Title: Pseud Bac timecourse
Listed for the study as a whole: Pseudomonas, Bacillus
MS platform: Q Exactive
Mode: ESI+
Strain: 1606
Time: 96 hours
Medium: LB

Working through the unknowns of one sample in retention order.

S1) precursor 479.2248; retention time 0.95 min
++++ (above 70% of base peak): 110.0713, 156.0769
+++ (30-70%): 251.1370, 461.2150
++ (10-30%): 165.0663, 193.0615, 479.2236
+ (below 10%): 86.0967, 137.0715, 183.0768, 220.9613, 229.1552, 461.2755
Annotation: Mass differences fit H2O to 461.2150. By mass alone: 156.0769 C6H10N3O2+, 137.0715 C7H9N2O+, 110.0713 C5H8N3+. Candidate ion formulas, none certain: C21H31N6O7+ (92% of fragment height).

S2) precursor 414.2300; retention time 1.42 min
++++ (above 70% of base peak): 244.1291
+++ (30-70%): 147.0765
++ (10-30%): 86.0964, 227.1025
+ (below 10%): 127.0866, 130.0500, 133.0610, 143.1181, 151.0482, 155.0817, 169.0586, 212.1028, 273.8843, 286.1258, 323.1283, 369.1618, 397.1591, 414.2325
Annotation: By mass alone: 147.0765 C5H11N2O3+, 143.1181 C7H15N2O+, 130.0500 C5H8NO3+, 86.0964 C5H12N+.

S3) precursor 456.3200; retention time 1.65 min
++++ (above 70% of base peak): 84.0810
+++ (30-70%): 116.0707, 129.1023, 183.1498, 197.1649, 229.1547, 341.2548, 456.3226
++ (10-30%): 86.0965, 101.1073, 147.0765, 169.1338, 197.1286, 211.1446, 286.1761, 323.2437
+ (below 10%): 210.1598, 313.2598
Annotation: By mass alone: 169.1338 C9H17N2O+, 147.0765 C5H11N2O3+, 129.1023 C6H13N2O+, 116.0707 C5H10NO2+, 101.1073 C5H13N2+, 86.0965 C5H12N+, 84.0810 C5H10N+.

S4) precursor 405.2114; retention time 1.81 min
++++ (above 70% of base peak): 129.1023 [C6H13N2O+], 292.1265 [C12H19N3NaO4+], 405.2125 [C18H30N4NaO5+ precursor]
++ (10-30%): 84.0809 [C5H10N+], 86.0966 [C5H12N+], 195.0741 [C7H12N2NaO3+], 240.1345 [C11H18N3O3+]
+ (below 10%): 84.0445, 120.0810 [C8H10N+], 138.0529, 166.0863, 222.1243 [C11H16N3O2+], 235.1575, 258.1445, 308.1226
Annotation: Ion C18H30N4NaO5+, likely [M+Na]+ of C18H30N4O5; structure open. A better scan would help confirm this. Estimated probability 0.85.
Structure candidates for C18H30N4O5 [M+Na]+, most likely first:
CC(C)CC(NC(=O)C1CCCN1C(=O)C1CCCN1C(=O)CN)C(=O)O (in silico) 0.07
CCC(C)C(NC(=O)C1CCCN1C(=O)C1CCCN1C(=O)CN)C(=O)O (in silico) 0.06
something else 0.87

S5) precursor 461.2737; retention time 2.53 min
++++ (above 70% of base peak): 461.2737 [C22H38N4NaO5+ precursor]
+++ (30-70%): 364.2209 [C17H31N3NaO4+ (C5H7NO lost)]
++ (10-30%): 251.1366 [C11H20N2NaO3+]
+ (below 10%): 138.0526 [C5H9NNaO2+], 154.0839 [C6H13NNaO2+], 233.1261 [C11H18N2NaO2+], 318.2151 [C16H29N3NaO2+], 328.1996, 346.2108 [C17H29N3NaO3+], 348.1893 [C16H27N3NaO4+], 433.2796
Annotation: Ion C22H38N4NaO5+, likely [M+Na]+ of C22H38N4O5; structure open. Likely class: Polypeptides. Estimated probability 0.80.

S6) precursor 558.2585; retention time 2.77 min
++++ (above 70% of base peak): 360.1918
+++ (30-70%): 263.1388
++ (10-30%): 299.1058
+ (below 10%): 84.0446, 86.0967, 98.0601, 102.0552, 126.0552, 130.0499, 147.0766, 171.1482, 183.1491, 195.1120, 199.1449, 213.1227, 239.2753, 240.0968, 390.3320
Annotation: By mass alone: 130.0499 C5H8NO3+, 102.0552 C4H8NO2+.

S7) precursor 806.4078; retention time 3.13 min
++++ (above 70% of base peak): 227.1029 [C10H15N2O4+]
+++ (30-70%): 120.0807 [C8H10N+], 141.1023 [C7H13N2O+], 169.0976 [C8H13N2O2+], 199.1073 [C9H15N2O3+], 326.1714, 491.2519
++ (10-30%): 166.0854 [C7H10N4O+•], 217.1331 [C13H17N2O+], 265.1555 [C14H21N2O3+], 806.4113 [C41H56N7O10+ precursor]
+ (below 10%): 87.9515, 245.1294 [C14H17N2O2+], 356.2643, 432.0077, 533.5112, 587.4819, 618.8737
Annotation: Tentatively CC(N)C(=O)N1CCCC1C(=O)NC(Cc1ccccc1)C(=O)N1CCCC1C(=O)NC(CCC(=O)O)C(=O)NC(C(=O)NC(Cc1ccccc1)C(=O)O)C(C)C or a related isomer (C41H55N7O10, [M+H]+). Likely class: Carboxylic acids and derivatives. Estimated probability 0.64.
Structure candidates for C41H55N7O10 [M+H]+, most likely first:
CC(N)C(=O)N1CCCC1C(=O)NC(Cc1ccccc1)C(=O)N1CCCC1C(=O)NC(CCC(=O)O)C(=O)NC(C(=O)NC(Cc1ccccc1)C(=O)O)C(C)C 0.64
something else 0.36

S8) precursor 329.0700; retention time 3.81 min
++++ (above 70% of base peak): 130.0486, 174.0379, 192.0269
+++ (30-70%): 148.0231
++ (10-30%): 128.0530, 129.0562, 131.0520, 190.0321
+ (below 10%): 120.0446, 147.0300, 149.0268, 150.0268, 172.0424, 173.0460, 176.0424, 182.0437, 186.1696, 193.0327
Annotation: Candidate ion formulas, none certain: C9H14N4NaO8+ (76% of fragment height).

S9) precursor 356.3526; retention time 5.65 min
++++ (above 70% of base peak): 338.3416 [C22H44NO+ (H2O lost)]
+++ (30-70%): 83.0856 [C6H11+], 97.1013 [C7H13+], 321.3134
++ (10-30%): 81.0704 [C6H9+], 95.0860 [C7H11+], 109.1016 [C8H13+], 111.1173 [C8H15+], 121.1017 [C9H13+], 135.1175 [C10H15+], 303.3062, 310.3117 [C20H40NO+ (C2H6O lost)]
+ (below 10%): 85.1015 [C6H13+], 114.0916 [C6H12NO+], 123.1172 [C9H15+], 125.1328 [C9H17+], 149.1334 [C11H17+], 163.1489 [C12H19+]
Annotation: Ion C22H46NO2+, likely [M+H]+ of C22H45NO2; structure open. Estimated probability 0.89.
